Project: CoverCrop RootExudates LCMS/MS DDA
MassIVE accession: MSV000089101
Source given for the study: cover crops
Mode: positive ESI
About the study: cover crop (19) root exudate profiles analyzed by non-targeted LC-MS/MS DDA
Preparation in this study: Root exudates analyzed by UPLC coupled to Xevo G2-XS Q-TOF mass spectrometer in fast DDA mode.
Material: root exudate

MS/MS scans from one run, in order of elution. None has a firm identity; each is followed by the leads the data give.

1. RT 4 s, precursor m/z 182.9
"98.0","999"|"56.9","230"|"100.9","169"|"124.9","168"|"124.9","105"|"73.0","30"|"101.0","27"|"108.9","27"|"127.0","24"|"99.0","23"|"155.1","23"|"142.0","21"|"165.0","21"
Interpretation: Reads as inorganic or metal-containing ion.

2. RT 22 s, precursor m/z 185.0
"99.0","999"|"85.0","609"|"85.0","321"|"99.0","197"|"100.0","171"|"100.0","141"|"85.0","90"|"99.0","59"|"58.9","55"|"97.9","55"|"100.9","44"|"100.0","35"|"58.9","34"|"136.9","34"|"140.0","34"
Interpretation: Reads as inorganic or metal-containing ion.

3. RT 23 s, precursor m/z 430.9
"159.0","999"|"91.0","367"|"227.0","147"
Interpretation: Reads as salt cluster ion (C3H6O11S2F3Na4+).

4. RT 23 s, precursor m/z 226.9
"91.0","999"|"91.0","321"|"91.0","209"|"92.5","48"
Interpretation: Reads as inorganic or metal-containing ion.

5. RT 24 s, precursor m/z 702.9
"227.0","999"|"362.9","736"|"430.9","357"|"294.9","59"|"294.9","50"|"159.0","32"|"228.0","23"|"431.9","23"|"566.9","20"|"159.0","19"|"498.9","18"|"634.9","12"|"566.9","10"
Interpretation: Reads as salt cluster ion (C7H9N2O21Na9K+).

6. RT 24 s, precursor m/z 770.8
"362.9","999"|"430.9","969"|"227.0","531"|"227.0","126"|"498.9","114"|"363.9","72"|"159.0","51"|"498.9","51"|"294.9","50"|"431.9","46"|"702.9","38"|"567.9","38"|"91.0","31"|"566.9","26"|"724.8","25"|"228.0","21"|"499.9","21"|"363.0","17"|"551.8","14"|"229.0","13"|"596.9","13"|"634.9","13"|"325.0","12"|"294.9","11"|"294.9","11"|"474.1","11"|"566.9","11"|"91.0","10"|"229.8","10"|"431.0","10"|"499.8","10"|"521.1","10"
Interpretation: Reads as salt cluster ion (C11H7O18F6Na10+).

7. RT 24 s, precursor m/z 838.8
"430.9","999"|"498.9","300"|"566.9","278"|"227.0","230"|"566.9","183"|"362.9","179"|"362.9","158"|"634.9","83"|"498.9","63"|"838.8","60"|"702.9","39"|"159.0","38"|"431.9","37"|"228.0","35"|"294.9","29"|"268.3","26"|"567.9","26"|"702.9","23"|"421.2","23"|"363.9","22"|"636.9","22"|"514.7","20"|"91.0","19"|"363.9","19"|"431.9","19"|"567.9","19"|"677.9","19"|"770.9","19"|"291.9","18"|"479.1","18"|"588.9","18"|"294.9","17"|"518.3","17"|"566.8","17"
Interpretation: Reads as salt cluster ion (C12H8O20F6Na11+).

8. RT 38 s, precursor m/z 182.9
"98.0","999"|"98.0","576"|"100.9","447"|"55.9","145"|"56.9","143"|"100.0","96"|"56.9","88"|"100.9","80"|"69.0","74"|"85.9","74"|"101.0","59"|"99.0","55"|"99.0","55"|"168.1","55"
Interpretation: Reads as inorganic or metal-containing ion.

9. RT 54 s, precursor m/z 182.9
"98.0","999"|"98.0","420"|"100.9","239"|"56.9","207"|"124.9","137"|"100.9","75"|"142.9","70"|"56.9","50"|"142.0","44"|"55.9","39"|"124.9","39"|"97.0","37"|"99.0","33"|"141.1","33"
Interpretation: Reads as inorganic or metal-containing ion.

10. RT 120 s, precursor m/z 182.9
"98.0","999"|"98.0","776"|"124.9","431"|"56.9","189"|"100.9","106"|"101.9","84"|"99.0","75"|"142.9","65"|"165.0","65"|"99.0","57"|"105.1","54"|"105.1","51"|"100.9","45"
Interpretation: Reads as inorganic or metal-containing ion.

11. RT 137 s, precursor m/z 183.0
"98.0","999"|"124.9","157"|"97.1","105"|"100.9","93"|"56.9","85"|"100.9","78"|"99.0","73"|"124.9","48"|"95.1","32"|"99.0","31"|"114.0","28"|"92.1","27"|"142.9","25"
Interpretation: Reads as inorganic or metal-containing ion. A better scan would help confirm this.

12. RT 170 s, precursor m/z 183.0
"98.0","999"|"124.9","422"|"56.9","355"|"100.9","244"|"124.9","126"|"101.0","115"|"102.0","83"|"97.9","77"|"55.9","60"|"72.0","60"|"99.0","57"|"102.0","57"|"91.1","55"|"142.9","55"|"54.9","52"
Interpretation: Reads as inorganic or metal-containing ion.

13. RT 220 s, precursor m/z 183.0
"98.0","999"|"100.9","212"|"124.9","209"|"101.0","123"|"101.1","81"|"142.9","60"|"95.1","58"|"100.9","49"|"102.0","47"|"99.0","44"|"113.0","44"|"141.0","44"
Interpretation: Reads as inorganic or metal-containing ion.

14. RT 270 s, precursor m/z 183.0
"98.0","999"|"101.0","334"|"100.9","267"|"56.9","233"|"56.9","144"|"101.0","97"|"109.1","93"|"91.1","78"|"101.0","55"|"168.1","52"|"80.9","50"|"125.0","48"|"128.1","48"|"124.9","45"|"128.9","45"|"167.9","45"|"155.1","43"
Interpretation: Reads as inorganic or metal-containing ion.

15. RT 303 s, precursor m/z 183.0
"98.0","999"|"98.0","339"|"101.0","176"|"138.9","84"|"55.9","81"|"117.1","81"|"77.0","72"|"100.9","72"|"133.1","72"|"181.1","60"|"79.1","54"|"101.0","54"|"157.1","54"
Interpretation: Reads as inorganic or metal-containing ion.
